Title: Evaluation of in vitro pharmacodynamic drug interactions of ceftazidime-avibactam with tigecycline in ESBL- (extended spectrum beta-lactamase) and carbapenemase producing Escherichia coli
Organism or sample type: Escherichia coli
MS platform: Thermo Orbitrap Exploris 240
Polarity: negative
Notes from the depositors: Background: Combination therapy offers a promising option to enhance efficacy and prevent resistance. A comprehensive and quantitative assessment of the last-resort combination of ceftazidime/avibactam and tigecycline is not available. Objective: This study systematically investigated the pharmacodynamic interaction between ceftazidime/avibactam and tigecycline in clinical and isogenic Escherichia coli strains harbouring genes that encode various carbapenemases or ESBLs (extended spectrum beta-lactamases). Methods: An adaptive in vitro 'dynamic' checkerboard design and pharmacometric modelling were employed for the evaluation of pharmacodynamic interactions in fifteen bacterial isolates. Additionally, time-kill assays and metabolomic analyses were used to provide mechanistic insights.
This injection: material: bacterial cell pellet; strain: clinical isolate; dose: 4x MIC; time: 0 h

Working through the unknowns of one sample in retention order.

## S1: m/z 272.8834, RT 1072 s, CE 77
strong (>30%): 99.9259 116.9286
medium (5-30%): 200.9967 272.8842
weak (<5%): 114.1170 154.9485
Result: Reads as inorganic or metal-containing ion. (p = 0.65)

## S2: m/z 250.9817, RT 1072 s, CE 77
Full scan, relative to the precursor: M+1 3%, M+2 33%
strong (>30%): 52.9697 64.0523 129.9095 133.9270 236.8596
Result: Reads as inorganic or metal-containing ion. (p = 0.65)

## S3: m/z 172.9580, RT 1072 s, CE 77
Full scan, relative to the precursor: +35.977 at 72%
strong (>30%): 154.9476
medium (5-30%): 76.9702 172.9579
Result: Tentative composition C2H5O5S2-. A better scan would help confirm this. (p = 0.70).
Peak assignments: 76.9702 = CHO2S- (loss of CH4O3S) | 154.9476 = C2H3O4S2- (loss of H2O) | 172.9579 = precursor

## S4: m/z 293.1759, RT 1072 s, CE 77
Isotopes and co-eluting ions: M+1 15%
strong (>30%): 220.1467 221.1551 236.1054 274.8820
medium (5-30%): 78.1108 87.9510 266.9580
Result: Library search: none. Tentative formulas, best first: C17H25O4- 0.86.

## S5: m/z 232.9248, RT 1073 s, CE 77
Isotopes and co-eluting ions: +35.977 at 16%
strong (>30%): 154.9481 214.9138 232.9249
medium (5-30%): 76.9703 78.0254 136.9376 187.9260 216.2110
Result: Reads as inorganic or metal-containing ion. (p = 0.80)

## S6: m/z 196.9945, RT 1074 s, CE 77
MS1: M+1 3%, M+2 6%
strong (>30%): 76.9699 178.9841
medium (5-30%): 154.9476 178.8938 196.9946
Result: Reads as inorganic or metal-containing ion. (p = 0.80)

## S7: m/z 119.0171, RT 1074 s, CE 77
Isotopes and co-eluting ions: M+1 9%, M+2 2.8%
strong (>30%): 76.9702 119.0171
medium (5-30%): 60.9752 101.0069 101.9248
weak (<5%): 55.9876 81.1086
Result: Tentative composition C4H7O2S-. Likely class: Sulfonyls. (p = 0.51).
Peak assignments: 60.9752 = CHOS- (loss of C3H6O) | 76.9702 = CHO2S- (loss of C3H6) | 101.0069 = C4H5OS- (loss of H2O) | 119.0171 = precursor

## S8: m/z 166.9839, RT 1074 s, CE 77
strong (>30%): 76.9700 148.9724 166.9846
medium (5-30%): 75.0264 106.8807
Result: Reads as inorganic or metal-containing ion. (p = 0.65)

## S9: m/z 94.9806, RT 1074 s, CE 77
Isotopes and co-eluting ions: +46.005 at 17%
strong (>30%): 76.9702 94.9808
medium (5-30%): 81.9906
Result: Ion CH3O3S-, likely [M-H]- of CH4O3S; structure open. A better scan would help confirm this. (p = 0.78).
Peak assignments: 76.9702 = CHO2S- (loss of H2O) | 94.9808 = precursor
Ranked candidates for CH4O3S [M-H]-: Methanesulfonic acid, CS(=O)(=O)O 0.29 | C=S(=O)(O)O 0.04 | hydroxymethanesulfinic acid, O=S(O)CO 0.03 | something else 0.64

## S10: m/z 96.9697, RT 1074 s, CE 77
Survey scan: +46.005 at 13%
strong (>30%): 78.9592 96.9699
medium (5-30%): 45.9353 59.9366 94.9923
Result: Tentative composition CH2ClO3-. A better scan would help confirm this. (p = 0.90).
Peak assignments: 78.9592 = CClO2- (loss of H2O) | 96.9699 = precursor
Ranked candidates for CH3ClO3 [M-H]-: chloromethanetriol, OC(O)(O)Cl 0.23 | something else 0.77

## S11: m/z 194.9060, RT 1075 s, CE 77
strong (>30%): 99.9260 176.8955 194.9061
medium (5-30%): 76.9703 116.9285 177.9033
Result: Reads as inorganic or metal-containing ion. (p = 0.80)

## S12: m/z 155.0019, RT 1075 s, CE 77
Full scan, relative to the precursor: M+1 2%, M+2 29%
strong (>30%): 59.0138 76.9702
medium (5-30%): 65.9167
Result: Tentative composition C3H7O5S-. A better scan would help confirm this. (p = 0.87).
Peak assignments: 59.0138 = C2H3O2- (loss of CH4O3S) | 76.9702 = CHO2S- (loss of C2H6O3)

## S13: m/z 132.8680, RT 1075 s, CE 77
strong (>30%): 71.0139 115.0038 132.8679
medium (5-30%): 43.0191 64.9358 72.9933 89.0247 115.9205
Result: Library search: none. Formula: undetermined. The spectrum may be mixed.

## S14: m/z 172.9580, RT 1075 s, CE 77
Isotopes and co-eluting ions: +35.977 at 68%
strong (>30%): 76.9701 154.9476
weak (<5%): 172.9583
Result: Tentative composition C2H5O5S2-. A better scan would help confirm this. (p = 0.70).
Peak assignments: 76.9701 = CHO2S- (loss of CH4O3S) | 154.9476 = C2H3O4S2- (loss of H2O) | 172.9583 = precursor

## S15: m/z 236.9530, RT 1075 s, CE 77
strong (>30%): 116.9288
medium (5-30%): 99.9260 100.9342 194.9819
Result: Reads as inorganic or metal-containing ion. A better scan would help confirm this. (p = 0.78)

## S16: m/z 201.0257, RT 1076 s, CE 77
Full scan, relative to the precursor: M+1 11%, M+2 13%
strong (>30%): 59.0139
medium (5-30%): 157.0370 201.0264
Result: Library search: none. Tentative formulas, best first: C5H13O4S2- 0.08.
